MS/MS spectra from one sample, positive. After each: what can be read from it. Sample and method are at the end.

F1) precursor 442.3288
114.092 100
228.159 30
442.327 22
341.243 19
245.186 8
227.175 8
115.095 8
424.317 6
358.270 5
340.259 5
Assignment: C23H44N3O5+; most likely C23H43N3O5 as [M+H]+. No structure assigned. It comes off at 3.1 min.
Fragment ions: m/z 442.327 precursor | m/z 424.317 C23H42N3O4+ loss of H2O | m/z 358.270 C18H36N3O4+ loss of C5H8O | m/z 341.243 C18H33N2O4+ | m/z 340.259 C18H34N3O3+ | m/z 245.186 C12H25N2O3+ | m/z 228.159 C12H22NO3+ | m/z 227.175 C12H23N2O2+ | m/z 114.092 C6H12NO+

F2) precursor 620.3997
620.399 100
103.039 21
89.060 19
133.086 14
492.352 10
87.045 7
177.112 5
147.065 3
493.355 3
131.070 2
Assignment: Tentative formulas, best first: C31H58NO11+, score 0.58. Under C31H58NO11+: main product ions: 492.352 C25H50NO8+, 177.112 C8H17O4+, 147.065 C6H11O4+, 131.070 C6H11O3+, 103.039 C4H7O3+, 89.060 C4H9O2+, 87.045 C4H7O2+. It comes off at 2.5 min.

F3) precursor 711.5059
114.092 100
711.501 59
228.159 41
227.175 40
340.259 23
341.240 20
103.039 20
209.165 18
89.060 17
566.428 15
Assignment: Tentative composition C36H67N6O8+. It comes off at 2.7 min.
Possible structures for C36H66N6O8 [M+H]+ (probability): NC(=O)CCCCCNC(=O)CCCCCNC(=O)CCCCCNC(=O)CCCCCNC(=O)CCCCCNC(=O)CCCCC(=O)O (in silico), p=0.10 | none of these, p=0.90
Fragment ions: m/z 711.501 precursor | m/z 566.428 C30H56N5O5+ | m/z 341.240 C13H33N4O6+ | m/z 228.159 C12H22NO3+ | m/z 227.175 C12H23N2O2+ | m/z 209.165 C12H21N2O+ | m/z 114.092 C6H12NO+ | m/z 103.039 C4H7O3+

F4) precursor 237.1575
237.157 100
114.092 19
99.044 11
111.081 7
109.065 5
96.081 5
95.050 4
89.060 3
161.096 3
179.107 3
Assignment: C11H22N2NaO2+; most likely C11H22N2O2 as [M+Na]+. No structure assigned. This ion alone may not settle the call. It comes off at 2.2 min.
Fragment ions: m/z 237.157 precursor | m/z 114.092 C6H12NO+ | m/z 111.081 C7H11O+ | m/z 109.065 C7H9O+ | m/z 99.044 C5H7O2+ | m/z 96.081 C6H10N+ | m/z 95.050 C6H7O+

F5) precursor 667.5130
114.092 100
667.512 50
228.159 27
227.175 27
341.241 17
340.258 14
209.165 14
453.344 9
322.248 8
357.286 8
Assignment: Tentative composition C35H67N6O6+. It comes off at 3.0 min.
Possible structures for C35H66N6O6 [M+H]+ (probability): CCCCC(=O)NCCCCCC(=O)NCCCCCC(=O)NCCCCCC(=O)NCCCCCC(=O)NCCCCCC(N)=O (in silico), p=0.12 | none of these, p=0.88
Fragment ions: m/z 667.512 precursor | m/z 453.344 C24H45N4O4+ | m/z 357.286 C18H37N4O3+ | m/z 341.241 C13H33N4O6+ | m/z 340.258 C16H32N6O2+• | m/z 228.159 C12H22NO3+ | m/z 227.175 C12H23N2O2+ | m/z 209.165 C12H21N2O+ | m/z 114.092 C6H12NO+

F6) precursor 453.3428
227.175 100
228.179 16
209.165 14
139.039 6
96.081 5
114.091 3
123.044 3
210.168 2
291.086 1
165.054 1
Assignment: Tentative composition C24H45N4O4+. It comes off at 0.9 min.
Fragment ions: m/z 227.175 C12H23N2O2+ | m/z 209.165 C12H21N2O+ | m/z 139.039 C7H7O3+ | m/z 96.081 C6H10N+

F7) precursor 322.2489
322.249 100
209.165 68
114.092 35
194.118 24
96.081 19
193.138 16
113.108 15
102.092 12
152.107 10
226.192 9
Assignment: Tentative composition C18H32N3O2+. This scan alone may not settle the call. It comes off at 2.0 min.
Fragment ions: m/z 322.249 precursor | m/z 226.192 C12H24N3O+ loss of C6H8O | m/z 209.165 C12H21N2O+ | m/z 194.118 C11H16NO2+ | m/z 152.107 C9H14NO+ | m/z 114.092 C6H12NO+ | m/z 113.108 C6H13N2+ | m/z 102.092 C5H12NO+ | m/z 96.081 C6H10N+

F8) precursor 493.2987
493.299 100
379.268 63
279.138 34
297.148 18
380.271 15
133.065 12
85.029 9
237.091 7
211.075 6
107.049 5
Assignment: C23H42N4NaO6+; most likely C23H42N4O6 as [M+Na]+. No structure assigned. Likely class: Fatty Acyls. This ion alone may not settle the call. It comes off at 2.2 min.
Fragment ions: m/z 493.299 precursor | m/z 379.268 C18H36N4NaO3+ | m/z 237.091 C16H13O2+ | m/z 211.075 C14H11O2+ | m/z 133.065 C9H9O+ | m/z 107.049 C7H7O+ | m/z 85.029 C4H5O2+

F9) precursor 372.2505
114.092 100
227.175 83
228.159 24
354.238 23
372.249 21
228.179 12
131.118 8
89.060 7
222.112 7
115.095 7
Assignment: Tentative composition C18H34N3O5+. It comes off at 2.1 min.
Fragment ions: m/z 372.249 precursor | m/z 354.238 C18H32N3O4+ loss of H2O | m/z 228.159 C12H22NO3+ | m/z 227.175 C12H23N2O2+ | m/z 131.118 C6H15N2O+ | m/z 114.092 C6H12NO+

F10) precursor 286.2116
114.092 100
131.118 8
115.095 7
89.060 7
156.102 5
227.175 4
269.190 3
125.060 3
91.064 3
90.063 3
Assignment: C14H28N3O3+; most likely C14H27N3O3 as [M+H]+. No structure assigned. Likely class: Carboximidic acids and derivatives. It comes off at 1.6 min.
Possible structures for C14H27N3O3 [M+H]+ (probability): 6-acetamido-N-(4-acetamidobutyl)hexanamide, CC(=O)NCCCCCC(=O)NCCCCNC(C)=O, p=0.41 | none of these, p=0.59
Fragment ions: m/z 227.175 C12H23N2O2+ loss of C2H5NO | m/z 156.102 C8H14NO2+ | m/z 131.118 C6H15N2O+ | m/z 114.092 C6H12NO+

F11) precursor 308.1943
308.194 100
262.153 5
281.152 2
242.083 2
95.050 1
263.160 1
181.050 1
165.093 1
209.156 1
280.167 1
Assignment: Composition C14H27N3NaO3+; not identified further. This ion alone may not settle the call. It comes off at 1.6 min.

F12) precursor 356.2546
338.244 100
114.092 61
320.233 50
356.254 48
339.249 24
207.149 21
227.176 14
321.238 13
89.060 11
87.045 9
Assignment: C18H34N3O4+; most likely C18H33N3O4 as [M+H]+. No structure assigned. It comes off at 1.6 min.
Fragment ions: m/z 356.254 precursor | m/z 338.244 C18H32N3O3+ loss of H2O | m/z 320.233 C18H30N3O2+ loss of 2 H2O | m/z 227.176 C12H23N2O2+ | m/z 207.149 C12H19N2O+ | m/z 114.092 C6H12NO+ | m/z 87.045 C4H7O2+

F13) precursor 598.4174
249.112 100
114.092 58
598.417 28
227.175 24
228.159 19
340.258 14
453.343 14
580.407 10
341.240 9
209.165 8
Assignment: Losses from the precursor: H2O to 580.407. By mass alone: 114.092 C6H12NO+. It comes off at 2.5 min.

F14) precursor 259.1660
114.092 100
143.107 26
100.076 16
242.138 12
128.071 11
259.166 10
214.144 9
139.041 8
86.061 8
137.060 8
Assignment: Tentative composition C12H23N2O4+. It comes off at 1.7 min.
Fragment ions: m/z 259.166 precursor | m/z 242.138 C12H20NO4+ loss of NH3 | m/z 214.144 C11H20NO3+ loss of CH3NO | m/z 143.107 C8H15O2+ | m/z 137.060 C8H9O2+ | m/z 128.071 C6H10NO2+ | m/z 114.092 C6H12NO+ | m/z 100.076 C5H10NO+ | m/z 86.061 C4H8NO+

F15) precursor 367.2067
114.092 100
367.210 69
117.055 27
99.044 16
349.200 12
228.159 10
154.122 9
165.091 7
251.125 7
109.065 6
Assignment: Tentative composition C18H32NaO6+. This scan alone may not settle the call. It comes off at 3.1 min.

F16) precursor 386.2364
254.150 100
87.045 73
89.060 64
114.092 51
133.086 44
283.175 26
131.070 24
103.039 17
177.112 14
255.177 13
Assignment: Tentative composition C16H36NO9+. This scan alone may not settle the call. It comes off at 2.3 min.
Fragment ions: m/z 283.175 C12H27O7+ | m/z 177.112 C8H17O4+ | m/z 131.070 C6H11O3+ | m/z 103.039 C4H7O3+ | m/z 89.060 C4H9O2+ | m/z 87.045 C4H7O2+

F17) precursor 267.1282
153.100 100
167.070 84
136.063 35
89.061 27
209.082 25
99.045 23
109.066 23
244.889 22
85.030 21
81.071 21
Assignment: Unassigned. It comes off at 0.7 min.

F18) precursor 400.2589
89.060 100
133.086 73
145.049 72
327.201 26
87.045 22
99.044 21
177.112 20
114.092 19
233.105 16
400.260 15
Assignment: By mass alone: 114.092 C6H12NO+, 99.044 C5H7O2+, 89.060 C4H9O2+, 87.045 C4H7O2+. Commonly read as 89.060 (polyethylene glycol unit), though other structures fit. It comes off at 2.2 min.

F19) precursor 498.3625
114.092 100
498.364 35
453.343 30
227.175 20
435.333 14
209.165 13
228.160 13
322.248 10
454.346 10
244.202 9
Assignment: Tentative composition C25H48N5O5+. It comes off at 2.3 min.
Fragment ions: m/z 498.364 precursor | m/z 453.343 C24H45N4O4+ loss of CH3NO | m/z 435.333 C24H43N4O3+ loss of CH5NO2 | m/z 322.248 C18H32N3O2+ | m/z 244.202 C12H26N3O2+ | m/z 228.160 C12H22NO3+ | m/z 227.175 C12H23N2O2+ | m/z 209.165 C12H21N2O+ | m/z 114.092 C6H12NO+

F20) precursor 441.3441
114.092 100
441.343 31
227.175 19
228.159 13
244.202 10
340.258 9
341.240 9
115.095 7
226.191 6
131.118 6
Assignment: Tentative composition C23H45N4O4+. It comes off at 2.8 min.
Fragment ions: m/z 441.343 precursor | m/z 244.202 C12H26N3O2+ | m/z 228.159 C12H22NO3+ | m/z 227.175 C12H23N2O2+ | m/z 226.191 C12H24N3O+ | m/z 131.118 C6H15N2O+ | m/z 114.092 C6H12NO+

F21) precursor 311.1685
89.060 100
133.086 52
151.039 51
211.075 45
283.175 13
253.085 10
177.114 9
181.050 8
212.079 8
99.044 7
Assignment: [M+H]+ of C13H26O8; best candidate, uncertain: O=COCCOCCOCCOCCOCCOCCO. This scan alone may not settle the call. It comes off at 2.0 min.
Possible structures for C13H26O8 [M+H]+ (probability): O=COCCOCCOCCOCCOCCOCCO, p=0.54 | none of these, p=0.46
Fragment ions: m/z 283.175 C12H27O7+ loss of CO | m/z 151.039 C8H7O3+ | m/z 99.044 C5H7O2+ | m/z 89.060 C4H9O2+

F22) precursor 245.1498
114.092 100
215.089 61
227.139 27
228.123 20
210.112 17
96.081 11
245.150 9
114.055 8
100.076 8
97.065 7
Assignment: C11H21N2O4+; most likely C11H20N2O4 as [M+H]+. No structure assigned. It comes off at 0.7 min.
Fragment ions: m/z 245.150 precursor | m/z 228.123 C11H18NO4+ loss of NH3 | m/z 227.139 C11H19N2O3+ loss of H2O | m/z 210.112 C11H16NO3+ loss of H2O + NH3 | m/z 114.092 C6H12NO+ | m/z 114.055 C5H8NO2+ | m/z 100.076 C5H10NO+ | m/z 97.065 C6H9O+ | m/z 96.081 C6H10N+

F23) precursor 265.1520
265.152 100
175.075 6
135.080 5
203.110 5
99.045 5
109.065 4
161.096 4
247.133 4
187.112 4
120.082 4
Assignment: Composition C12H22N2NaO3+; not identified further. This ion alone may not settle the call. It comes off at 1.5 min.

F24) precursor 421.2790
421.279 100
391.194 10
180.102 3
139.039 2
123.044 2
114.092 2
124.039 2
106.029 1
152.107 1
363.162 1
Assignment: C20H38N4NaO4+; most likely C20H38N4O4 as [M+Na]+. No structure assigned. This ion alone may not settle the call. It comes off at 2.1 min.
Fragment ions: m/z 421.279 precursor | m/z 180.102 C10H14NO2+ | m/z 152.107 C9H14NO+ | m/z 139.039 C7H7O3+ | m/z 124.039 C6H6NO2+ | m/z 123.044 C7H7O2+ | m/z 114.092 C6H12NO+ | m/z 106.029 C6H4NO+

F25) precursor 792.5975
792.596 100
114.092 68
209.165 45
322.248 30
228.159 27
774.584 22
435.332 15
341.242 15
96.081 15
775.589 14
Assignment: By mass alone: 114.092 C6H12NO+, 96.081 C6H10N+. It comes off at 2.9 min.

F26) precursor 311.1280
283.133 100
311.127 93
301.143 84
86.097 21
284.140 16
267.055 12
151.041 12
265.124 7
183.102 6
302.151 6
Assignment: Losses from the precursor: CO to 283.133. By mass alone: 86.097 C5H12N+. Commonly read as 86.097 (leucine or isoleucine immonium), though other structures fit. It comes off at 0.9 min.

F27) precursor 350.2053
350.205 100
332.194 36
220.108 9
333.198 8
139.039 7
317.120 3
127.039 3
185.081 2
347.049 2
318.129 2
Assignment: [M+Na]+ of C16H29N3O4; a weak lead is Leu-Val-Pro, CC(C)CC(N)C(=O)NC(C(=O)N1CCCC1C(=O)O)C(C)C or something close to it. Likely class: Carboxylic acids and derivatives. This ion alone may not settle the call. It comes off at 1.7 min.
Fragment ions: m/z 350.205 precursor | m/z 332.194 C16H27N3NaO3+ loss of H2O | m/z 185.081 C9H13O4+ | m/z 139.039 C7H7O3+ | m/z 127.039 C6H7O3+

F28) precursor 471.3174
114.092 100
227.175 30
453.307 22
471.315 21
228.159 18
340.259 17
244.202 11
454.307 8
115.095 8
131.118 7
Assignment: C23H43N4O6+; most likely C23H42N4O6 as [M+H]+. No structure assigned. Likely class: Fatty Acyls. It comes off at 2.2 min.
Possible structures for C23H42N4O6 [M+H]+ (probability): NC(=O)CCCCCNC(=O)CCCCCNC(=O)CCCCCNC(=O)CCCC(=O)O (in silico), p=0.10 | none of these, p=0.90
Fragment ions: m/z 471.315 precursor | m/z 453.307 C23H41N4O5+ loss of H2O | m/z 340.259 C18H34N3O3+ | m/z 244.202 C12H26N3O2+ | m/z 228.159 C12H22NO3+ | m/z 227.175 C12H23N2O2+ | m/z 131.118 C6H15N2O+ | m/z 114.092 C6H12NO+

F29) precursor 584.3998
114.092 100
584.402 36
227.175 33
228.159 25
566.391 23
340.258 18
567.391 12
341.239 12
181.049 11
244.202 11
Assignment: C29H54N5O7+; most likely C29H53N5O7 as [M+H]+. No structure assigned. It comes off at 2.4 min.
Possible structures for C29H53N5O7 [M+H]+ (probability): NC(=O)CCCCCNC(=O)CCCCCNC(=O)CCCCCNC(=O)CCCCCNC(=O)CCCC(=O)O (in silico), p=0.19 | none of these, p=0.81
Fragment ions: m/z 584.402 precursor | m/z 566.391 C29H52N5O6+ loss of H2O | m/z 341.239 C13H33N4O6+ | m/z 244.202 C12H26N3O2+ | m/z 228.159 C12H22NO3+ | m/z 227.175 C12H23N2O2+ | m/z 181.049 C9H9O4+ | m/z 114.092 C6H12NO+

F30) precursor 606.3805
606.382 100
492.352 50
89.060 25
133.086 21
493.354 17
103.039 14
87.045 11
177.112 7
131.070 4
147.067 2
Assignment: C29H53N5NaO7+; most likely C29H53N5O7 as [M+Na]+. No structure assigned. This ion alone may not settle the call. It comes off at 2.4 min.
Fragment ions: m/z 606.382 precursor | m/z 492.352 C24H47N5NaO4+ | m/z 147.067 C7H7N4+ | m/z 131.070 C6H11O3+ | m/z 103.039 C4H7O3+ | m/z 87.045 C4H7O2+

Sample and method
Listed for the study as a whole: Homo sapiens, environmental samples
Instrument: Orbitrap (Q-Exactive)
Preparation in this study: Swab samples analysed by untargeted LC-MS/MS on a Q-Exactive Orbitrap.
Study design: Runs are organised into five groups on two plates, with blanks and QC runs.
Sample metadata: material: swab
